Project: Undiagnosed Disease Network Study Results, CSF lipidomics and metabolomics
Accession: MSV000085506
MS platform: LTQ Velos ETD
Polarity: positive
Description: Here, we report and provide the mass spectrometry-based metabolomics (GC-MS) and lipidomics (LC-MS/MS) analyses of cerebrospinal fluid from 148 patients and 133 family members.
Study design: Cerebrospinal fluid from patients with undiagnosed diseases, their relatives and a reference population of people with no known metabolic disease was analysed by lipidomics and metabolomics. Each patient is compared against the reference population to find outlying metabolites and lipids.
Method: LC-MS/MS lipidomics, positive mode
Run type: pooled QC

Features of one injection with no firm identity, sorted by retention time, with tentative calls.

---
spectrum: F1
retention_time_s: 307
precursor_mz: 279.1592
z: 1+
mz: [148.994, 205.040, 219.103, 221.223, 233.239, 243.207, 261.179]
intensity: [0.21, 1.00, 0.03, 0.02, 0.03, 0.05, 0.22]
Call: The ion is C16H23O4+. A better scan would help confirm this. Much of the strong signal is not assigned to this ion.

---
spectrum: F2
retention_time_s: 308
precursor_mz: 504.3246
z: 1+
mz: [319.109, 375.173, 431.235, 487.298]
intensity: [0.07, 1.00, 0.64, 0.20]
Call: Tentative composition C29H47NO4P+.
Ranked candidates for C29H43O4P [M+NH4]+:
- CC(C)(C)c1cc2c(c(C(C)(C)C)c1)OP(=O)(O)Oc1c(cc(C(C)(C)C)cc1C(C)(C)C)C2: 0.47
- something else: 0.53
Peaks:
- 319.109 = C17H20O4P+
- 375.173 = C21H28O4P+
- 431.235 = C25H36O4P+
- 487.298 = C29H44O4P+

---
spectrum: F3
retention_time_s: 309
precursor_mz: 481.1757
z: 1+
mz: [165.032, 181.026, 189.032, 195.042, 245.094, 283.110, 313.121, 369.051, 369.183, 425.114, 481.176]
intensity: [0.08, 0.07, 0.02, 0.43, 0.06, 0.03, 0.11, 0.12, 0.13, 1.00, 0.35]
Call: Mass differences fit C4H8 to 425.114. Tentative formulas, best first: C20H35O9P2+ (100% of fragment height); C25H31NaO6P+ (100% of fragment height). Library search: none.

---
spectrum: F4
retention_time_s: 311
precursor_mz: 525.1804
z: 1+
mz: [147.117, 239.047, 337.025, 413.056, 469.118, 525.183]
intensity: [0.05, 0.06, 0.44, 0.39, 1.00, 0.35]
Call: Tentative composition C25H35O8P2+.
Ranked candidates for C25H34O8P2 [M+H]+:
- CC(C)(C)c1ccc(OP2(=O)OCC3(COP(=O)(Oc4ccccc4)OC3)CO2)c(C(C)(C)C)c1 (in silico): 0.13
- something else: 0.87
Peaks:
- 147.117 = C11H15+
- 239.047 = C11H12O4P+
- 337.025 = C11H15O8P2+
- 413.056 = C17H19O8P2+
- 469.118 = C21H27O8P2+
- 525.183 = C25H35O8P2+ (precursor)

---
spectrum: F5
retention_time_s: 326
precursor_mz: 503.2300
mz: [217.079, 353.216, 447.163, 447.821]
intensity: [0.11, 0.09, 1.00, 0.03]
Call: Tentative composition C28H31N4O5+. A better scan would help confirm this.

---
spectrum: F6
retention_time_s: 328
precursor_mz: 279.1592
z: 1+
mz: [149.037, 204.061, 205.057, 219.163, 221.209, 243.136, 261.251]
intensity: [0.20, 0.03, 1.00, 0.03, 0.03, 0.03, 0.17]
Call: The ion is C16H23O4+. A better scan would help confirm this. Much of the strong signal is not assigned to this ion.

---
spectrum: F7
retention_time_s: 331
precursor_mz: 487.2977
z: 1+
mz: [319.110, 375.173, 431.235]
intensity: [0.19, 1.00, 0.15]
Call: Tentatively CC(C)(C)c1cc2c(c(C(C)(C)C)c1)OP(=O)(O)Oc1c(cc(C(C)(C)C)cc1C(C)(C)C)C2 (C29H43O4P, [M+H]+). Class: Organic phosphoric acids and derivatives.
Ranked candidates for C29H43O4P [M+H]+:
- CC(C)(C)c1cc2c(c(C(C)(C)C)c1)OP(=O)(O)Oc1c(cc(C(C)(C)C)cc1C(C)(C)C)C2: 0.54
- CC(C)(C)c1ccc2c(C(C)(C)C)c1Cc1c(C(C)(C)C)ccc(c1C(C)(C)C)OP(=O)(O)O2: 0.04
- COP1(=O)Oc2c(cc(C(C)(C)C)cc2C(C)(C)C)-c2cc(C(C)(C)C)cc(C(C)(C)C)c2O1: 0.04
- CC(C)(C)c1cc2c(c(C(C)(C)C)c1)Cc1c(cc(C(C)(C)C)cc1C(C)(C)C)OP(=O)(O)O2: 0.04
- something else: 0.34
Peaks:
- 319.110 = C17H20O4P+
- 375.173 = C21H28O4P+
- 431.235 = C25H36O4P+

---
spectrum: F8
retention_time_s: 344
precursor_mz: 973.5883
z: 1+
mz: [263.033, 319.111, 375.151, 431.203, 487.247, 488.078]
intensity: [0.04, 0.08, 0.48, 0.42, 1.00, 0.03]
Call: Tentative composition C58H87O8P2+. A better scan would help confirm this.

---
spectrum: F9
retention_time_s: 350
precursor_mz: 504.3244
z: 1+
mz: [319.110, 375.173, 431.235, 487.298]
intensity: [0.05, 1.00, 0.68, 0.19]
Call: Tentative composition C29H47NO4P+.
Ranked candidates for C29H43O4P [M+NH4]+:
- CC(C)(C)c1cc2c(c(C(C)(C)C)c1)OP(=O)(O)Oc1c(cc(C(C)(C)C)cc1C(C)(C)C)C2: 0.47
- something else: 0.53
Peaks:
- 319.110 = C17H20O4P+
- 375.173 = C21H28O4P+
- 431.235 = C25H36O4P+
- 487.298 = C29H44O4P+

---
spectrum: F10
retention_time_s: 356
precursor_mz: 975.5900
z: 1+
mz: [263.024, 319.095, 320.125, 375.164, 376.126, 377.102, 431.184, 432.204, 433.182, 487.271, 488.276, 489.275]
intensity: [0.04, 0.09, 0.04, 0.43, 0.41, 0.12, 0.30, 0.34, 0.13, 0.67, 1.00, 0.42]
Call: Tentative composition C58H87O8P2+. What was isolated is the M+2 isotope of that ion.

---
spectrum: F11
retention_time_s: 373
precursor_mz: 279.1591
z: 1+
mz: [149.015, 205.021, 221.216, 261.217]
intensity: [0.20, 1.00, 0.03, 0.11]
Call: The ion is C16H23O4+. A better scan would help confirm this. Much of the strong signal is not assigned to this ion.

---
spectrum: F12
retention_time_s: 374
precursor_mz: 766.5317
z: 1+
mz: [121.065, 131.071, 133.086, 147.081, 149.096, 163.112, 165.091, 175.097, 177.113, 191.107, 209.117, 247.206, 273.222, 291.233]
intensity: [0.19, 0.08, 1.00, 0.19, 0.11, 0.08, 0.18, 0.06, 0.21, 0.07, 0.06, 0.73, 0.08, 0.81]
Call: [M+NH4]+ of C39H72O13; a weak lead is CCCCCCCCCc1ccc(OCCOCCOCCOCCOCCOCCOCCOCCOCCOCCOCCOCCO)cc1 or something close to it. Class: Phenol ethers.
Ranked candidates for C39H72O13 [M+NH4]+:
- CCCCCCCCCc1ccc(OCCOCCOCCOCCOCCOCCOCCOCCOCCOCCOCCOCCO)cc1: 0.36
- CCC(C)CCC(CC)c1ccc(OCCOCCOCCOCCOCCOCCOCCOCCOCCOCCOCCOCCO)cc1: 0.04
- CCCCCCC(C)(C)c1ccc(OCCOCCOCCOCCOCCOCCOCCOCCOCCOCCOCCOCCO)cc1: 0.03
- something else: 0.57
Peaks:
- 121.065 = C8H9O+
- 131.071 = C6H11O3+
- 133.086 = C6H13O3+
- 147.081 = C10H11O+
- 149.096 = C10H13O+
- 163.112 = C11H15O+
- 165.091 = C10H13O2+
- 175.097 = C8H15O4+
- 177.113 = C8H17O4+
- 191.107 = C12H15O2+
- 209.117 = C12H17O3+
- 247.206 = C17H27O+
- 273.222 = C19H29O+
- 291.233 = C19H31O2+

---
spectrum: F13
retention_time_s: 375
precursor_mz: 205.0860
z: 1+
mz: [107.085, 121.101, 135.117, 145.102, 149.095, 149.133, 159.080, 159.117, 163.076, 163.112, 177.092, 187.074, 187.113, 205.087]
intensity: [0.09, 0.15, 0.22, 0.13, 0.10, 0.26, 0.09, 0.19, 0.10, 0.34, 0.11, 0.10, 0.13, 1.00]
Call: Tentative composition C12H13O3+. A better scan would help confirm this.

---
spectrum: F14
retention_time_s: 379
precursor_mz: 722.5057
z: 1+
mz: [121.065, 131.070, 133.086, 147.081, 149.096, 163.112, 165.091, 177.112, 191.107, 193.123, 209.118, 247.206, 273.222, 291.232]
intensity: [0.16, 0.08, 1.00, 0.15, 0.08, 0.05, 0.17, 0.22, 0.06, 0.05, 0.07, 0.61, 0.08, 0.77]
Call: [M+NH4]+ of C37H68O12; a weak lead is CCCCCCCCCc1ccc(OCCOCCOCCOCCOCCOCCOCCOCCOCCOCCOCCO)cc1 or something close to it.
Ranked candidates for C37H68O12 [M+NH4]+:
- CCCCCCCCCc1ccc(OCCOCCOCCOCCOCCOCCOCCOCCOCCOCCOCCO)cc1: 0.39
- CCCCCCC(C)(C)c1ccc(OCCOCCOCCOCCOCCOCCOCCOCCOCCOCCOCCO)cc1: 0.05
- CCC(C)CCC(CC)c1ccc(OCCOCCOCCOCCOCCOCCOCCOCCOCCOCCOCCO)cc1: 0.05
- CCCCCC(C)(CC)c1ccc(OCCOCCOCCOCCOCCOCCOCCOCCOCCOCCOCCO)cc1: 0.04
- something else: 0.47
Peaks:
- 121.065 = C8H9O+
- 131.070 = C6H11O3+
- 133.086 = C6H13O3+
- 147.081 = C10H11O+
- 149.096 = C10H13O+
- 163.112 = C11H15O+
- 165.091 = C10H13O2+
- 177.112 = C8H17O4+
- 191.107 = C12H15O2+
- 193.123 = C12H17O2+
- 209.118 = C12H17O3+
- 247.206 = C17H27O+
- 273.222 = C19H29O+
- 291.232 = C19H31O2+

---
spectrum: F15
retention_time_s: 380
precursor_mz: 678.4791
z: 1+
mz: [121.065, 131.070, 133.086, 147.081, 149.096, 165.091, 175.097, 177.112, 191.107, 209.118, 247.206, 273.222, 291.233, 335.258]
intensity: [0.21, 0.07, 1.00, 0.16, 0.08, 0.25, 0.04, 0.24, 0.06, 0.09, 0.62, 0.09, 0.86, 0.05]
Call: [M+NH4]+ of C35H64O11; a weak lead is CCCCCCCCCc1ccc(OCCOCCOCCOCCOCCOCCOCCOCCOCCOCCO)cc1 or something close to it.
Ranked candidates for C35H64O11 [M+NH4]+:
- CCCCCCCCCc1ccc(OCCOCCOCCOCCOCCOCCOCCOCCOCCOCCO)cc1: 0.34
- CC(C)CC(C)CC(C)c1ccc(OCCOCCOCCOCCOCCOCCOCCOCCOCCOCCO)cc1: 0.06
- CCC(C)CCC(CC)c1ccc(OCCOCCOCCOCCOCCOCCOCCOCCOCCOCCO)cc1: 0.06
- CCCCCCC(C)(C)c1ccc(OCCOCCOCCOCCOCCOCCOCCOCCOCCOCCO)cc1: 0.04
- CC(C)CCCCCCc1ccc(OCCOCCOCCOCCOCCOCCOCCOCCOCCOCCO)cc1: 0.03
- something else: 0.47
Peaks:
- 121.065 = C8H9O+
- 131.070 = C6H11O3+
- 133.086 = C6H13O3+
- 147.081 = C10H11O+
- 149.096 = C10H13O+
- 165.091 = C10H13O2+
- 175.097 = C8H15O4+
- 177.112 = C8H17O4+
- 191.107 = C12H15O2+
- 209.118 = C12H17O3+
- 247.206 = C17H27O+
- 273.222 = C19H29O+
- 291.233 = C19H31O2+
- 335.258 = C21H35O3+

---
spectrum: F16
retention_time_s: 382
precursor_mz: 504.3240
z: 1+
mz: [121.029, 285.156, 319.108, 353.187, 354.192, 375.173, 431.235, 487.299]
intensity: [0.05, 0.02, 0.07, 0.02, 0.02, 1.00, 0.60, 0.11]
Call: Tentative composition C29H47NO4P+.
Ranked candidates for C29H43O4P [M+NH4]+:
- CC(C)(C)c1cc2c(c(C(C)(C)C)c1)OP(=O)(O)Oc1c(cc(C(C)(C)C)cc1C(C)(C)C)C2: 0.47
- something else: 0.53
Peaks:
- 375.173 = C21H28O4P+
- 431.235 = C25H36O4P+
- 487.299 = C29H44O4P+

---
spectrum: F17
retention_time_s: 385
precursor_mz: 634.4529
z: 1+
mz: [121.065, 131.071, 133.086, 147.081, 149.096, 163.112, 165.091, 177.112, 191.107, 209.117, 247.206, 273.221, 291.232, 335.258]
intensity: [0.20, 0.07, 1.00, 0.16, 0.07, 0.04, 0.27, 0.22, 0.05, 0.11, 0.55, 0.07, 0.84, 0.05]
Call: Tentatively Nonoxynol-9, CCCCCCCCCc1ccc(OCCOCCOCCOCCOCCOCCOCCOCCOCCO)cc1 (C33H60O10, [M+NH4]+).
Ranked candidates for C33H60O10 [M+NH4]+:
- Nonoxynol-9, CCCCCCCCCc1ccc(OCCOCCOCCOCCOCCOCCOCCOCCOCCO)cc1: 0.52
- CCC(C)CCC(CC)c1ccc(OCCOCCOCCOCCOCCOCCOCCOCCOCCO)cc1: 0.07
- CCC(C)CC(C)(CC)c1ccc(OCCOCCOCCOCCOCCOCCOCCOCCOCCO)cc1: 0.06
- CCCCCCC(C)(C)c1ccc(OCCOCCOCCOCCOCCOCCOCCOCCOCCO)cc1: 0.05
- something else: 0.30
Peaks:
- 121.065 = C8H9O+
- 131.071 = C6H11O3+
- 133.086 = C6H13O3+
- 147.081 = C10H11O+
- 149.096 = C10H13O+
- 163.112 = C11H15O+
- 165.091 = C10H13O2+
- 177.112 = C8H17O4+
- 191.107 = C12H15O2+
- 209.117 = C12H17O3+
- 247.206 = C17H27O+
- 273.221 = C19H29O+
- 291.232 = C19H31O2+
- 335.258 = C21H35O3+

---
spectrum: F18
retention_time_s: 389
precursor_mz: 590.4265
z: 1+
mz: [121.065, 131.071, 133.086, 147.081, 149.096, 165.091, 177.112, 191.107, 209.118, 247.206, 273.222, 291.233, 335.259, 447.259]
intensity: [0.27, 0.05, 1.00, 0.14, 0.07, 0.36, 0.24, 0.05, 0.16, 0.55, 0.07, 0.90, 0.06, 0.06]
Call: [M+NH4]+ of C31H56O9; a weak lead is CCCCCCCCCc1ccc(OCCOCCOCCOCCOCCOCCOCCOCCO)cc1 or something close to it.
Ranked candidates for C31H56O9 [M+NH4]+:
- CCCCCCCCCc1ccc(OCCOCCOCCOCCOCCOCCOCCOCCO)cc1: 0.32
- CCCCCCC(C)(C)c1ccc(OCCOCCOCCOCCOCCOCCOCCOCCO)cc1: 0.06
- CCC(C)CCC(CC)c1ccc(OCCOCCOCCOCCOCCOCCOCCOCCO)cc1: 0.04
- CCCCC(CCCC)c1ccc(OCCOCCOCCOCCOCCOCCOCCOCCO)cc1: 0.04
- CCCCCC(C)(CC)c1ccc(OCCOCCOCCOCCOCCOCCOCCOCCO)cc1: 0.03
- something else: 0.51
Peaks:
- 121.065 = C8H9O+
- 131.071 = C6H11O3+
- 147.081 = C10H11O+
- 149.096 = C10H13O+
- 165.091 = C10H13O2+
- 191.107 = C12H15O2+
- 209.118 = C12H17O3+
- 247.206 = C17H27O+
- 273.222 = C19H29O+
- 291.233 = C19H31O2+
- 447.259 = C22H39O9+

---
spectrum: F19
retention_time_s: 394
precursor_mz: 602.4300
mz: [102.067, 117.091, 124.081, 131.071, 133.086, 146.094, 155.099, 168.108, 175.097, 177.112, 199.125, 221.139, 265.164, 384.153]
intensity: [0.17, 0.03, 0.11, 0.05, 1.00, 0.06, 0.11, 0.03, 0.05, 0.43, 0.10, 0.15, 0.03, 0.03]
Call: Fragments with one fitting formula: 133.086 C6H13O3+, 131.071 C6H11O3+. Possible markers: 133.086 (polyethylene glycol unit). No formula scored well. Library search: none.

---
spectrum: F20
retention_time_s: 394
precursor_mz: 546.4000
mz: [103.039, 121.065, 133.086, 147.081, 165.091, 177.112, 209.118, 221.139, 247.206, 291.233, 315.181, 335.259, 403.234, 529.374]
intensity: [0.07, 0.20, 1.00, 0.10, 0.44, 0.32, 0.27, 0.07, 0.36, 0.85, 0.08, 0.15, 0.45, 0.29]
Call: [M+NH4]+ of C29H52O8; a weak lead is CCCCCCCCCc1ccc(OCCOCCOCCOCCOCCOCCOCCO)cc1 or something close to it.
Ranked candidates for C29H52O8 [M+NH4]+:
- CCCCCCCCCc1ccc(OCCOCCOCCOCCOCCOCCOCCO)cc1: 0.21
- CCCCCCC(C)(C)c1ccc(OCCOCCOCCOCCOCCOCCOCCO)cc1: 0.17
- something else: 0.62
Peaks:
- 103.039 = C4H7O3+
- 121.065 = C8H9O+
- 147.081 = C10H11O+
- 165.091 = C10H13O2+
- 209.118 = C12H17O3+
- 247.206 = C17H27O+
- 291.233 = C19H31O2+
- 315.181 = C16H27O6+
- 403.234 = C20H35O8+
- 529.374 = C29H53O8+

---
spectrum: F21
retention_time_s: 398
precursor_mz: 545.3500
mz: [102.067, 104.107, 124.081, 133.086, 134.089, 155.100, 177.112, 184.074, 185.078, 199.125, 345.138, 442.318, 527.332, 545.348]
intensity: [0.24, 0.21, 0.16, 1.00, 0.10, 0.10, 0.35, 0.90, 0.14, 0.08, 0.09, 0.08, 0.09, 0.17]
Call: Fragments with one fitting formula: 133.086 C6H13O3+, 104.107 C5H14NO+. Possible markers: 133.086 (polyethylene glycol unit), 104.107 (choline). No formula scored well. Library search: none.

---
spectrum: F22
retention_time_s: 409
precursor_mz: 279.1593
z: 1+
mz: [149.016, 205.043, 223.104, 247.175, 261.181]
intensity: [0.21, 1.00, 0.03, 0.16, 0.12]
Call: The ion is C16H23O4+. A better scan would help confirm this. Much of the strong signal is not assigned to this ion.

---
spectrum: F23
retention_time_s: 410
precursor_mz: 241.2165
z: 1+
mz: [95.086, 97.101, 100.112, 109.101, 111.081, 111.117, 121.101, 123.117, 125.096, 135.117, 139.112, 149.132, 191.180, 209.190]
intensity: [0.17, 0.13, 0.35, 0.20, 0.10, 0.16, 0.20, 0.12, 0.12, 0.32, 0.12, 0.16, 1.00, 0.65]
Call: Ion C15H29O2+, likely [M+H]+ of C15H28O2; structure open.
Peaks:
- 95.086 = C7H11+
- 97.101 = C7H13+
- 109.101 = C8H13+
- 111.081 = C7H11O+
- 111.117 = C8H15+
- 121.101 = C9H13+
- 123.117 = C9H15+
- 125.096 = C8H13O+
- 139.112 = C9H15O+
- 191.180 = C14H23+
- 209.190 = C14H25O+

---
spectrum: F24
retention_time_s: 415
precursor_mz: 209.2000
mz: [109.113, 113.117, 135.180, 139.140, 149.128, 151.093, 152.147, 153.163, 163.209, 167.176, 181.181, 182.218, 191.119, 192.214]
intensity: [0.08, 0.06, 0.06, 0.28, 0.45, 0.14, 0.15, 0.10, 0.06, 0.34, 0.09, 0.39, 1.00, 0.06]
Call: Likely siloxane background ion. A better scan would help confirm this.

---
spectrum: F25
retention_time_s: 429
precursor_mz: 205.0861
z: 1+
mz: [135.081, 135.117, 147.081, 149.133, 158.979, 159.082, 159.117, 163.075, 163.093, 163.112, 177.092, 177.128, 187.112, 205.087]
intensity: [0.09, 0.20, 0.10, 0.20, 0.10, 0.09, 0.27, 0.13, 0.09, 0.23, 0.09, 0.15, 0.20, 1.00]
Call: Tentative composition C12H13O3+. A better scan would help confirm this.

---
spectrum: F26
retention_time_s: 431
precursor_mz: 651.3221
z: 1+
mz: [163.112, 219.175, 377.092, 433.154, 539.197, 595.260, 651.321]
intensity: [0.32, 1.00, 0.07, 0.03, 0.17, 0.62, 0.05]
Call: Mass differences fit C4H8 to 595.260. Tentative formulas, best first: C30H51O15+ (95% of fragment height). The first would be C30H50O15 as [M+H]+. If C30H51O15+: main product ions: 595.260 C26H43O15+, 539.197 C22H35O15+, 377.092 C11H21O14+, 219.175 C15H23O+, 163.112 C11H15O+. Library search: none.

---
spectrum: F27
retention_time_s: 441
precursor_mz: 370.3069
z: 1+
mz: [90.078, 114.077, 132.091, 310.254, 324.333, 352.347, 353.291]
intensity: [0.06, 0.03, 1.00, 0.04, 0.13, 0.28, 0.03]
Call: The ion is C20H40N3O3+. A better scan would help confirm this.

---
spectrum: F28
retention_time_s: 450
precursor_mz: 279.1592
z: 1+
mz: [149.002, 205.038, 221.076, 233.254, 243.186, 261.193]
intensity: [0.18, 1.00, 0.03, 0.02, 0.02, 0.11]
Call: The ion is C16H23O4+. A better scan would help confirm this. Much of the strong signal is not assigned to this ion.

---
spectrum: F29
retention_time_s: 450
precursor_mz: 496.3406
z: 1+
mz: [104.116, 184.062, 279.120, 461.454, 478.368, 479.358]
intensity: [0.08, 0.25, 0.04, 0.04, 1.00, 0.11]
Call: Tentative composition C24H51NO7P+. Much of the strong signal is not assigned to this ion.
